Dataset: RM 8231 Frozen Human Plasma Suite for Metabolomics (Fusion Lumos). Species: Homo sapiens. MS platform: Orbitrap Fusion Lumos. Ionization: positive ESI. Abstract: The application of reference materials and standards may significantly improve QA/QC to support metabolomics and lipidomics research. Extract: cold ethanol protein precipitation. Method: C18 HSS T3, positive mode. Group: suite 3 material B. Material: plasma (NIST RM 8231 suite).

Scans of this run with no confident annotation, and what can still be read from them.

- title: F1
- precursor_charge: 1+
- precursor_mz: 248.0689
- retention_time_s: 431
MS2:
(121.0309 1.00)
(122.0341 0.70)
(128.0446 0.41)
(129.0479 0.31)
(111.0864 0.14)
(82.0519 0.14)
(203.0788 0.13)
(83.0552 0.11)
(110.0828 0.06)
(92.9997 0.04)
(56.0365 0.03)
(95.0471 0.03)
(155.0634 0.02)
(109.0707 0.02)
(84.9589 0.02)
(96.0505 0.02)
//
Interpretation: [M+H]+ of C8H13N3O4S, probably tinidazole, CCS(=O)(=O)CCn1c([N+](=O)[O-])cnc1C. Likely class: Azoles. (p = 0.86).
Candidates for C8H13N3O4S [M+H]+, with the chance of each: tinidazole, CCS(=O)(=O)CCn1c([N+](=O)[O-])cnc1C (0.86) | not listed (0.14)
Fragment ions: 92.9997 C2H5O2S+ | 121.0309 C4H9O2S+ from *CCS(=O)(=O)CC | 122.0341 C5H4N3O+ | 128.0446 C4H6N3O2+ from *n1c([N+](=O)[O-])cnc1C | 129.0479 C5H9N2S+

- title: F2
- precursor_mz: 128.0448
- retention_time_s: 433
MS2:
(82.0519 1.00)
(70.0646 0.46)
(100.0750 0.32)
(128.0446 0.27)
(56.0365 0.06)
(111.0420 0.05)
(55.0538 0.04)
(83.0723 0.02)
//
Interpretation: The ion is C4H6N3O2+. May be an in-source fragment.

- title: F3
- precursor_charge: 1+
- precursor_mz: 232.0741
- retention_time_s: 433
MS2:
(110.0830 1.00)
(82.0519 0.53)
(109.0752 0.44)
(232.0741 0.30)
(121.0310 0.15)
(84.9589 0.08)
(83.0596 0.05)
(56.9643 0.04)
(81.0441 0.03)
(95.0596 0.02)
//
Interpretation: [M+H]+ of C8H13N3O3S; best candidate, uncertain: 1-(2-ethylsulfonylethyl)-2-methyl-5-nitrosoimidazole, CCS(=O)(=O)CCn1c(N=O)cnc1C. (p = 0.70).
Candidates for C8H13N3O3S [M+H]+, with the chance of each: 1-(2-ethylsulfonylethyl)-2-methyl-5-nitrosoimidazole, CCS(=O)(=O)CCn1c(N=O)cnc1C (0.70) | not listed (0.30)
Fragment ions: 83.0596 C4H7N2+ | 109.0752 C6H9N2+ | 121.0310 C4H9O2S+ | 232.0741 C8H14N3O3S+ precursor

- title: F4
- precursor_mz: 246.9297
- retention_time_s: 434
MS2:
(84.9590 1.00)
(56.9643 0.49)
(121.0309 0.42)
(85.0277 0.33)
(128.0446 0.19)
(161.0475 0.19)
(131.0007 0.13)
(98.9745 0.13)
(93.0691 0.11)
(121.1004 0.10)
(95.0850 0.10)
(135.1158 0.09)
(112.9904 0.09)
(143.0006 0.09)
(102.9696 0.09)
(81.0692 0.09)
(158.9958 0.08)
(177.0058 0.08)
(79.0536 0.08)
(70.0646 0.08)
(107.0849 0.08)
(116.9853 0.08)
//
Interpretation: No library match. No formula scored well.

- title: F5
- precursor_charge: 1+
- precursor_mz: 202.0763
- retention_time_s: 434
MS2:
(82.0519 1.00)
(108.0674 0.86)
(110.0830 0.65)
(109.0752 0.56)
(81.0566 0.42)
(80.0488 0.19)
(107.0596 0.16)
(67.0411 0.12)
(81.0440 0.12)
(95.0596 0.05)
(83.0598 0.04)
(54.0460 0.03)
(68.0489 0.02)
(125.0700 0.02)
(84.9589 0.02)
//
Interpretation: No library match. No formula scored well. Low-mass fragments fit 109.0752 C6H9N2+, 107.0596 C6H7N2+, 95.0596 C5H7N2+, 81.0440 C4H5N2+.

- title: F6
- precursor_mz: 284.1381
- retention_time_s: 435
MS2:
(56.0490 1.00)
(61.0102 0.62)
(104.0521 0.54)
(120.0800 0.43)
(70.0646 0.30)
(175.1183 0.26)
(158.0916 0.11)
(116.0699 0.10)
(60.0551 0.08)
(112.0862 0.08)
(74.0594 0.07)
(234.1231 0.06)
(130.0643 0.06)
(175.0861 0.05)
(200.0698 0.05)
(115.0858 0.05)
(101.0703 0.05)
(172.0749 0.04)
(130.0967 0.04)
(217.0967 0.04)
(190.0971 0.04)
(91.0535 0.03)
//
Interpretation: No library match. No formula scored well. Low-mass fragments fit 158.0916 C6H12N3O2+, 130.0643 C9H8N+, 120.0800 C8H10N+, 116.0699 C5H10NO2+, 112.0862 C5H10N3+, 74.0594 C3H8NO+, 70.0646 C4H8N+, 56.0490 C3H6N+. Possible markers: 120.0800 (phenylalanine immonium), 70.0646 (proline immonium).

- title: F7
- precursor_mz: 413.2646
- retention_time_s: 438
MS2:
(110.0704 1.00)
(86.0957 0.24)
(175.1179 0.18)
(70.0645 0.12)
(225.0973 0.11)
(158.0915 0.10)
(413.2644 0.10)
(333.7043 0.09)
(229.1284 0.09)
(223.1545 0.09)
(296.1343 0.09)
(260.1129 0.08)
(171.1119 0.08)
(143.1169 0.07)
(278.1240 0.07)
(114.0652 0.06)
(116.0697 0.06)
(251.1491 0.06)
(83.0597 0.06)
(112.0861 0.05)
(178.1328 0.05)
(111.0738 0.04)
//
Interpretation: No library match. No formula scored well. Low-mass fragments fit 171.1119 C8H15N2O2+, 158.0915 C6H12N3O2+, 143.1169 C7H15N2O+, 116.0697 C5H10NO2+, 114.0652 C4H8N3O+, 112.0861 C5H10N3+, 110.0704 C5H8N3+, 86.0957 C5H12N+, 83.0597 C4H7N2+, 70.0645 C4H8N+. Possible markers: 110.0704 (histidine immonium), 86.0957 (leucine or isoleucine immonium).

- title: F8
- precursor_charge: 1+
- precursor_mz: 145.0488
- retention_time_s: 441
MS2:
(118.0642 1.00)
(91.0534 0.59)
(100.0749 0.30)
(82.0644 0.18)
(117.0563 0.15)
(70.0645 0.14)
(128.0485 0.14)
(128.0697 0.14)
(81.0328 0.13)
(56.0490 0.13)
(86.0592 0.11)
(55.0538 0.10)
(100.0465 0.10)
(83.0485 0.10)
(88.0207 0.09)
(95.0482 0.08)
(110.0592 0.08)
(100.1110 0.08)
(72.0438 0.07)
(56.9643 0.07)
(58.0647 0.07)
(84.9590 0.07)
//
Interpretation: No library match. No formula scored well. Precursor loses CH2O2 + H2O to 81.0328. Low-mass fragments fit 110.0592 C6H8NO+, 95.0482 C6H7O+, 91.0534 C7H7+, 83.0485 C5H7O+, 82.0644 C5H8N+, 81.0328 C5H5O+, 72.0438 C3H6NO+, 55.0538 C4H7+. Possible markers: 91.0534 (benzyl or tropylium).
